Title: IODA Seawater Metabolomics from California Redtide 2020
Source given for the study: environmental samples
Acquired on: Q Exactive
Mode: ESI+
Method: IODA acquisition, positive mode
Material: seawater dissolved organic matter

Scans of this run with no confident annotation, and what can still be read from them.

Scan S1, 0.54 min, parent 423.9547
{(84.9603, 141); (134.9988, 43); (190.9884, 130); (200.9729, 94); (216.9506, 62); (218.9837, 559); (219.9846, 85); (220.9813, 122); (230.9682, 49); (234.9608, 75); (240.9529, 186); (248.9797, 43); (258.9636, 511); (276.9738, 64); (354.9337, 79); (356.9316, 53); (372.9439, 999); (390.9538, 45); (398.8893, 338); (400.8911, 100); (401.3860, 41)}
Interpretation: Likely inorganic or metal-containing ion. (p = 0.80)

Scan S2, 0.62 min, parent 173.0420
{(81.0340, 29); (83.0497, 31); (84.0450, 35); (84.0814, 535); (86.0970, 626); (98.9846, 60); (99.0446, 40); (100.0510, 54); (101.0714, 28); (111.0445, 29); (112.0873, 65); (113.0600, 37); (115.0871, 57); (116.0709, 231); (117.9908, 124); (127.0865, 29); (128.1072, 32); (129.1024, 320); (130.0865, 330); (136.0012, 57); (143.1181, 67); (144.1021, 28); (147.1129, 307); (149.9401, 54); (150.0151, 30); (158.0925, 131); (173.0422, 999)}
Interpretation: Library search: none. No confident formula. Fragments with one fitting formula: 100.0510 C3H6N3O+.

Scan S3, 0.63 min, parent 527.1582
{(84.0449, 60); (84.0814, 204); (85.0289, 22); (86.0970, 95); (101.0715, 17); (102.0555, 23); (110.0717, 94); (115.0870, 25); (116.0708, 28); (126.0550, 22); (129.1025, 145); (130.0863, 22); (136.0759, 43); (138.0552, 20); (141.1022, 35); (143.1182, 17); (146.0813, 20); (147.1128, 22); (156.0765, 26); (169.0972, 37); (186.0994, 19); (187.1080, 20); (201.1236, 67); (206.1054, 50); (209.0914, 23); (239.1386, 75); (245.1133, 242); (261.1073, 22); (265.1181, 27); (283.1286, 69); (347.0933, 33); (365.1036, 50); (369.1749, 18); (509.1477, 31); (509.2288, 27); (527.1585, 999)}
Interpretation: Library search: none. No confident formula. Losses from the precursor: H2O to 509.1477. Fragments with one fitting formula: 169.0972 C8H13N2O2+, 156.0765 C6H10N3O2+, 147.1128 C6H15N2O2+, 146.0813 C6H12NO3+, 143.1182 C7H15N2O+, 141.1022 C7H13N2O+, 138.0552 C7H8NO2+, 136.0759 C8H10NO+, 130.0863 C6H12NO2+, 129.1025 C6H13N2O+, 126.0550 C6H8NO2+, 116.0708 C5H10NO2+, 115.0870 C5H11N2O+, 110.0717 C5H8N3+, 102.0555 C4H8NO2+, 101.0715 C4H9N2O+, 86.0970 C5H12N+, 85.0289 C4H5O2+, 84.0814 C5H10N+, 84.0449 C4H6NO+.

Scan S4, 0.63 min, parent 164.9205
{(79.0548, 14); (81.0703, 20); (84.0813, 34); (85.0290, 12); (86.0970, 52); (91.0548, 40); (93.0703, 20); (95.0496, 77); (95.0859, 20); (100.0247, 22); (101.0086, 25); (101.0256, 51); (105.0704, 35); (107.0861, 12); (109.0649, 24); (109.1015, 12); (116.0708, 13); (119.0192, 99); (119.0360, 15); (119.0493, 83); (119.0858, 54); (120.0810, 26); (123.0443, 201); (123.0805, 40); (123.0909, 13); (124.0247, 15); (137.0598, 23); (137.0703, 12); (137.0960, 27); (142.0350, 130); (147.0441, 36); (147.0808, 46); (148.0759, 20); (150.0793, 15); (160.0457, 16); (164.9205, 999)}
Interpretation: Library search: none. No confident formula.

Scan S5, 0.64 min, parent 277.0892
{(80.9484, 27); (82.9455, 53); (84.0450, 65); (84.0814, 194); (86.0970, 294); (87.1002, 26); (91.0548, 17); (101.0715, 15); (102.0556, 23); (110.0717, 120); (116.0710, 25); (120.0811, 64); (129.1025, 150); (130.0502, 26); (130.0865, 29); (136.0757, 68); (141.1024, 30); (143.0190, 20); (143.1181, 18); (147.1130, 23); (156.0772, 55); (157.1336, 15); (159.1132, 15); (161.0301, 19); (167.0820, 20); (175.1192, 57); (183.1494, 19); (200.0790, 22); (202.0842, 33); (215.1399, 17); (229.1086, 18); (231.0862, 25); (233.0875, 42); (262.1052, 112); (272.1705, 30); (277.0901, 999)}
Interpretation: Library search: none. No confident formula. Fragments with one fitting formula: 156.0772 C6H10N3O2+, 141.1024 C7H13N2O+, 130.0865 C6H12NO2+, 130.0502 C5H8NO3+, 129.1025 C6H13N2O+, 116.0710 C5H10NO2+, 110.0717 C5H8N3+, 91.0548 C7H7+.

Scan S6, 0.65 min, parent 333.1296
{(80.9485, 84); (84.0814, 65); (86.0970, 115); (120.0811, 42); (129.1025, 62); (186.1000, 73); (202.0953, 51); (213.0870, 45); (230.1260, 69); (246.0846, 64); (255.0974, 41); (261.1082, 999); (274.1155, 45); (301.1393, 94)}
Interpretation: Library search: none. Candidate ion formulas, none certain: C13H21N2O8+ (score 0.15, explains 85%). Fragments with one fitting formula: 129.1025 C6H13N2O+, 86.0970 C5H12N+, 84.0814 C5H10N+.

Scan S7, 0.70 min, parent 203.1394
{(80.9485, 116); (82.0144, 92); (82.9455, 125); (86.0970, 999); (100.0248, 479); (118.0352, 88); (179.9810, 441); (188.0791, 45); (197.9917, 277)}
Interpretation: C9H19N2O3+; most likely C9H18N2O3 as [M+H]+. No structure assigned.

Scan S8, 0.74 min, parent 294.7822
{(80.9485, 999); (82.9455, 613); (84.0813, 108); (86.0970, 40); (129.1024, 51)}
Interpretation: Likely inorganic or metal-containing ion. (p = 0.80)

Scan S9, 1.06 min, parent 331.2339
{(84.0450, 75) "C4H6NO+"; (84.0814, 391) "C5H10N+"; (86.0970, 331) "C5H12N+"; (115.0869, 49) "C5H11N2O+"; (129.1024, 999) "C6H13N2O+"; (130.0500, 247) "C5H8NO3+"; (143.0815, 65) "C6H11N2O2+"; (143.1179, 151) "C7H15N2O+"; (147.0764, 390); (157.1336, 187) "C8H17N2O+"; (161.0920, 104) "C6H13N2O3+"; (171.1127, 100) "C8H15N2O2+"; (185.1285, 61) "C9H17N2O2+"; (189.1234, 74) "C8H17N2O3+"; (197.1284, 43) "C10H17N2O2+"; (200.1394, 117) "C9H18N3O2+"; (218.1497, 61) "C9H20N3O3+"; (242.1502, 47) "C11H20N3O3+ (C4H11NO lost)"; (331.2333, 176) "C15H31N4O4+ precursor"}
Interpretation: [M+H]+ of C15H30N4O4; a weak lead is Lys-Ala-Leu, CC(C)CC(NC(=O)C(C)NC(=O)C(N)CCCCN)C(=O)O or something close to it. Likely class: Polypeptides. (p = 0.52).
Candidates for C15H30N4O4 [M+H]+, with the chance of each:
- Lys-Ala-Ile, CCC(C)C(NC(=O)C(C)NC(=O)C(N)CCCCN)C(=O)O (0.30)
- Lys-Ala-Leu, CC(C)CC(NC(=O)C(C)NC(=O)C(N)CCCCN)C(=O)O (0.12)
- Lys-Ile-Ala, CCC(C)C(NC(=O)C(N)CCCCN)C(=O)NC(C)C(=O)O (0.05)
- not listed (0.53)

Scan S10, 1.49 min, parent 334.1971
{(84.0450, 51) "C4H6NO+"; (84.0814, 65) "C5H10N+"; (86.0970, 598) "C5H12N+"; (101.0714, 130) "C4H9N2O+"; (120.0658, 82) "C4H10NO3+"; (129.1023, 47) "C6H13N2O+"; (142.1227, 176) "C8H16NO+"; (143.1179, 58) "C7H15N2O+"; (152.1072, 62) "C9H14NO+"; (169.1335, 43) "C9H17N2O+"; (185.0921, 156) "C8H13N2O3+"; (187.1441, 999) "C9H19N2O2+"; (203.1027, 76) "C8H15N2O4+"; (215.1391, 364) "C10H19N2O3+"; (221.1132, 74) "C8H17N2O5+"; (298.1765, 69) "C14H24N3O4+ (2 H2O lost)"; (316.1870, 111) "C14H26N3O5+ (H2O lost)"; (334.2009, 66) "C14H28N3O6+ precursor"}
Interpretation: [M+H]+ of C14H27N3O6; a weak lead is Thr-Thr-Ile, CCC(C)C(NC(=O)C(NC(=O)C(N)C(C)O)C(C)O)C(=O)O or something close to it. (p = 0.50)

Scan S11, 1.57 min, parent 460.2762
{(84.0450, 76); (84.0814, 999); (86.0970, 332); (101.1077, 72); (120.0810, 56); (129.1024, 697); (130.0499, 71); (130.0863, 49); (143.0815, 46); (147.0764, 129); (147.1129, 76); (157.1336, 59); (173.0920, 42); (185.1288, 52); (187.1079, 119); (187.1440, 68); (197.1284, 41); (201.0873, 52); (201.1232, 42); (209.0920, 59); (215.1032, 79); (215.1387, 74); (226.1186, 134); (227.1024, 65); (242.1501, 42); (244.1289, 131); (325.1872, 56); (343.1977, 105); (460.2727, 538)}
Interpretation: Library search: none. Candidate ion formulas, none certain: C20H38N5O7+ (score 0.56, explains 100%). If right, neutral C20H37N5O7, [M+H]+. If C20H38N5O7+: fragment formulas: 343.1977 C15H27N4O5+, 325.1872 C15H25N4O4+, 244.1289 C10H18N3O4+, 242.1501 C11H20N3O3+, 227.1024 C10H15N2O4+, 226.1186 C10H16N3O3+, 215.1387 C10H19N2O3+, 215.1032 C9H15N2O4+, 209.0920 C10H13N2O3+, 201.1232 C9H17N2O3+, 201.0873 C8H13N2O4+, 197.1284 C10H17N2O2+, 187.1440 C9H19N2O2+, 187.1079 C8H15N2O3+, 185.1288 C9H17N2O2+, 173.0920 C7H13N2O3+, 157.1336 C8H17N2O+, 147.1129 C6H15N2O2+, 143.0815 C6H11N2O2+, 130.0863 C6H12NO2+, 130.0499 C5H8NO3+, 129.1024 C6H13N2O+, 120.0810 C8H10N+, 101.1077 C5H13N2+, 86.0970 C5H12N+, 84.0814 C5H10N+, 84.0450 C4H6NO+.

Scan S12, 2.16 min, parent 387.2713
{(84.0450, 70) "C4H6NO+"; (84.0814, 226) "C5H10N+"; (86.0970, 242) "C5H12N+"; (88.0762, 28) "C4H10NO+"; (101.0713, 31) "C4H9N2O+"; (102.0554, 30) "C4H8NO2+"; (110.0717, 29) "C5H8N3+"; (112.0872, 131) "C5H10N3+"; (115.0869, 50) "C5H11N2O+"; (116.0709, 105) "C5H10NO2+"; (129.1024, 136) "C6H13N2O+"; (140.0818, 67) "C6H10N3O+"; (143.1179, 29) "C7H15N2O+"; (155.0815, 33) "C7H11N2O2+"; (157.1084, 116) "C6H13N4O+"; (169.1336, 119) "C9H17N2O+"; (173.0921, 71) "C7H13N2O3+"; (173.1285, 84) "C8H17N2O2+"; (175.1191, 68) "C6H15N4O2+"; (183.1492, 55) "C10H19N2O+"; (187.1078, 96) "C8H15N2O3+"; (196.1446, 35) "C10H18N3O+"; (197.1286, 38) "C10H17N2O2+"; (201.1233, 52) "C9H17N2O3+"; (203.1026, 36) "C8H15N2O4+"; (211.1558, 279) "C10H19N4O+"; (215.1391, 29) "C10H19N2O3+"; (225.1708, 35) "C11H21N4O+"; (228.1826, 61) "C10H22N5O+"; (239.1501, 30) "C11H19N4O2+"; (256.1766, 68) "C11H22N5O2+"; (257.1608, 106) "C11H21N4O3+"; (274.1872, 198) "C11H24N5O3+"; (288.2026, 30) "C12H26N5O3+ (C5H9NO lost)"; (370.2448, 112) "C17H32N5O4+ (NH3 lost)"; (387.2703, 999) "C17H35N6O4+ precursor"}
Interpretation: [M+H]+ of C17H34N6O4; a weak lead is isoleucylvalylarginine, CCC(C)C(N)C(=O)NC(C(=O)NC(CCCN=C(N)N)C(=O)O)C(C)C or something close to it. Likely class: Polypeptides. (p = 0.51)

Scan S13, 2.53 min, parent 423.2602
{(84.0450, 80) "C4H6NO+"; (84.0814, 743) "C5H10N+"; (86.0970, 235) "C5H12N+"; (101.1078, 48) "C5H13N2+"; (120.0810, 112) "C8H10N+"; (129.1024, 999) "C6H13N2O+"; (136.0758, 134) "C8H10NO+"; (197.1649, 62) "C11H21N2O+"; (242.1863, 94) "C12H24N3O2+"; (423.2638, 164) "C21H35N4O5+ precursor"}
Interpretation: [M+H]+ of C21H34N4O5; a weak lead is Lys-Leu-Tyr, CC(C)CC(NC(=O)C(N)CCCCN)C(=O)NC(Cc1ccc(O)cc1)C(=O)O or something close to it. (p = 0.52).
Candidates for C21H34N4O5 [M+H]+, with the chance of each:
- Lys-Leu-Tyr, CC(C)CC(NC(=O)C(N)CCCCN)C(=O)NC(Cc1ccc(O)cc1)C(=O)O (0.24)
- Lys-Ile-Tyr, CCC(C)C(NC(=O)C(N)CCCCN)C(=O)NC(Cc1ccc(O)cc1)C(=O)O (0.13)
- Leu-Lys-Tyr, CC(C)CC(N)C(=O)NC(CCCCN)C(=O)NC(Cc1ccc(O)cc1)C(=O)O (0.11)
- not listed (0.52)

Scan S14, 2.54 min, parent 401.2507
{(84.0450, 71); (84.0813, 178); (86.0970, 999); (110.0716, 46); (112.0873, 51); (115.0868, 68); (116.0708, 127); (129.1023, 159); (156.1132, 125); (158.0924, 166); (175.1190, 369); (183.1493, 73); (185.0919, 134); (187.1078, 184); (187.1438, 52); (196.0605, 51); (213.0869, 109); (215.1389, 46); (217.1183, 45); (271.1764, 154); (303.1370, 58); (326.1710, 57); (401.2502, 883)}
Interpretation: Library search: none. Candidate ion formulas, none certain: C17H33N6O5+ (score 0.28, explains 97%). Fragments with one fitting formula: 158.0924 C6H12N3O2+, 156.1132 C7H14N3O+, 129.1023 C6H13N2O+, 116.0708 C5H10NO2+, 115.0868 C5H11N2O+, 112.0873 C5H10N3+, 86.0970 C5H12N+, 84.0813 C5H10N+, 84.0450 C4H6NO+.

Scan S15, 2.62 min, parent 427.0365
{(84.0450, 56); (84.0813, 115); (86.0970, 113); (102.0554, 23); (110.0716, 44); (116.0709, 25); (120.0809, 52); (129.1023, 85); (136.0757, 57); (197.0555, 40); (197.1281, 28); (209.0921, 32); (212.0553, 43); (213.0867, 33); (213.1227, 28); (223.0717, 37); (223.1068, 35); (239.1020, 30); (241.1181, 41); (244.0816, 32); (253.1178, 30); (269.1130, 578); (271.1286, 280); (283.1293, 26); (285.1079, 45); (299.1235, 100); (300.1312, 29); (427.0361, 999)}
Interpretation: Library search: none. No confident formula. Fragments with one fitting formula: 136.0757 C8H10NO+, 129.1023 C6H13N2O+, 120.0809 C8H10N+, 110.0716 C5H8N3+, 86.0970 C5H12N+, 84.0813 C5H10N+, 84.0450 C4H6NO+.

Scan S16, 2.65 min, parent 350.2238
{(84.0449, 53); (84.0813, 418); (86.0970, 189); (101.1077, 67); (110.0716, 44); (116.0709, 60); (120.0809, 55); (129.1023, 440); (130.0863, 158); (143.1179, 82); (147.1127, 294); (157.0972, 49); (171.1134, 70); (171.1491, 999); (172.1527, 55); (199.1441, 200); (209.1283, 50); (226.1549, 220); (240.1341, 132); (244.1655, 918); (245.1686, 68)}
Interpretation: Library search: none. No confident formula. Fragments with one fitting formula: 171.1491 C9H19N2O+, 171.1134 C8H15N2O2+, 147.1127 C6H15N2O2+, 143.1179 C7H15N2O+, 130.0863 C6H12NO2+, 129.1023 C6H13N2O+, 120.0809 C8H10N+, 116.0709 C5H10NO2+, 101.1077 C5H13N2+, 86.0970 C5H12N+, 84.0813 C5H10N+, 84.0449 C4H6NO+.
